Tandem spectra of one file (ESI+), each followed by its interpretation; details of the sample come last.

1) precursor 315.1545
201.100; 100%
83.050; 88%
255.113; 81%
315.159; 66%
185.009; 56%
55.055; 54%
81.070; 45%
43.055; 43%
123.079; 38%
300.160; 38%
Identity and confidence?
By mass alone: 83.050 C5H7O+, 81.070 C6H9+, 55.055 C4H7+, 43.055 C3H7+. Formula: undetermined. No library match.

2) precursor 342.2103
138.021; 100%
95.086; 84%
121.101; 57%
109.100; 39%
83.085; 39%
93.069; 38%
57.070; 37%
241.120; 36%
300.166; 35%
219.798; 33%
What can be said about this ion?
Ion formula probably C18H32NO3S+. Confidence 0.83.
Assigned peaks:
138.021 = C3H8NO3S+
121.101 = C9H13+
95.086 = C7H11+
93.069 = C7H9+
83.085 = C6H11+
57.070 = C4H9+

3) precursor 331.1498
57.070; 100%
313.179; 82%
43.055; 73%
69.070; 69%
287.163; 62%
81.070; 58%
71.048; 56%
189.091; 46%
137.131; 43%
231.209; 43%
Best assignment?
By mass alone: 81.070 C6H9+, 69.070 C5H9+, 57.070 C4H9+, 43.055 C3H7+. Formula: undetermined. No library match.

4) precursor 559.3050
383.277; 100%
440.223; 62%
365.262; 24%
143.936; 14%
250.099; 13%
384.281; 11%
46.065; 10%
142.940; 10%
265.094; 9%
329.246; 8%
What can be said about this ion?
By mass alone: 46.065 C2H8N+. Formula: undetermined. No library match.

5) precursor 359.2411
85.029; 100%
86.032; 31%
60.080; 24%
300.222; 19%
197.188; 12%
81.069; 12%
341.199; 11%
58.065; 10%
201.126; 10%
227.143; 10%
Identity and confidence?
Mass differences fit C6H10O5 to 197.188. By mass alone: 85.029 C4H5O2+, 60.080 C3H10N+, 58.065 C3H8N+. Commonly read as 85.029 (the acylcarnitine marker), though other structures fit. Formula: undetermined. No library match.

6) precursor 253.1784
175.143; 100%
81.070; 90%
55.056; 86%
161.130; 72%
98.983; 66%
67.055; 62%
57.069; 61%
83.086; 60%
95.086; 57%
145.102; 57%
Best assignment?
Ion formula probably C15H25O3+. The call may need more than this one scan. Some main peaks are unassigned, so the spectrum may be mixed.

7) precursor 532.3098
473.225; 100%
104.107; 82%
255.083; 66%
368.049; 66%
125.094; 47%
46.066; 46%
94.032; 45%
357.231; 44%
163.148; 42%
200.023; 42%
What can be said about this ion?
By mass alone: 163.148 C12H19+, 104.107 C5H14NO+, 46.066 C2H8N+. Commonly read as 104.107 (choline), though other structures fit. Formula: undetermined. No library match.

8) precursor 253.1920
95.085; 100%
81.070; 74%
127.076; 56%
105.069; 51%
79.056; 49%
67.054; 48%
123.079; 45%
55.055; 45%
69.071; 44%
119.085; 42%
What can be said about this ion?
By mass alone: 127.076 C7H11O2+, 105.069 C8H9+, 95.085 C7H11+, 81.070 C6H9+, 69.071 C5H9+, 67.054 C5H7+, 55.055 C4H7+. Tentative formulas, best first: C14H25N2O2+ (score 0.32, explains 73%). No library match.

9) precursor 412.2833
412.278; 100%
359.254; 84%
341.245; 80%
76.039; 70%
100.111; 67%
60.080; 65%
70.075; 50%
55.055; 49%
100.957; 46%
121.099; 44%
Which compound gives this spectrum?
By mass alone: 100.111 C6H14N+, 76.039 C2H6NO2+, 60.080 C3H10N+, 55.055 C4H7+. Formula: undetermined. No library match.

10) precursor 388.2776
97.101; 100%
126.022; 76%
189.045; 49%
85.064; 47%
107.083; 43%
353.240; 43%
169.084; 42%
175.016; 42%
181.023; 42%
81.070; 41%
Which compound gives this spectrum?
Mass differences fit H2O + NH3 to 353.240. By mass alone: 97.101 C7H13+, 81.070 C6H9+. Formula: undetermined. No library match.

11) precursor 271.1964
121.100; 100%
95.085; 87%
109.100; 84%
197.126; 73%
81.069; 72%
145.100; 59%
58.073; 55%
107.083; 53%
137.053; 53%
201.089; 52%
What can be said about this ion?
Formula: undetermined. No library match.

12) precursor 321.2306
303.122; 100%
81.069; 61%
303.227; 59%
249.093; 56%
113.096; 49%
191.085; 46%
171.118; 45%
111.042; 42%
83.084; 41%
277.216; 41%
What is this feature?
By mass alone: 171.118 C13H15+, 81.069 C6H9+. Formula: undetermined. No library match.

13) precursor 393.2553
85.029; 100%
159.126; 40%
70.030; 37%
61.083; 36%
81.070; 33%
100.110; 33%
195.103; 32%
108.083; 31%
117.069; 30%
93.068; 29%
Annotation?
By mass alone: 85.029 C4H5O2+, 81.070 C6H9+, 70.030 C3H4NO+. Tentative formulas, best first: C25H33N2O2+ (score 0.46, explains 57%). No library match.

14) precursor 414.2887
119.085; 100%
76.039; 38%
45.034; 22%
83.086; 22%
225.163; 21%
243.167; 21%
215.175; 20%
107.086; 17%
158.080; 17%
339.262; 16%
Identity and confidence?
By mass alone: 119.085 C9H11+, 107.086 C8H11+, 83.086 C6H11+, 76.039 C2H6NO2+, 45.034 C2H5O+. Formula: undetermined. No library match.

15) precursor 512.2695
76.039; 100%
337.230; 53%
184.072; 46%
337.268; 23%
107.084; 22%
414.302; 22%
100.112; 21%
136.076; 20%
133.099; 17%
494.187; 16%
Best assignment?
By mass alone: 100.112 C6H14N+, 76.039 C2H6NO2+. Formula: undetermined. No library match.

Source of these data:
Organism: Homo sapiens
MS platform: 6545 Q-TOF LC/MS
Study: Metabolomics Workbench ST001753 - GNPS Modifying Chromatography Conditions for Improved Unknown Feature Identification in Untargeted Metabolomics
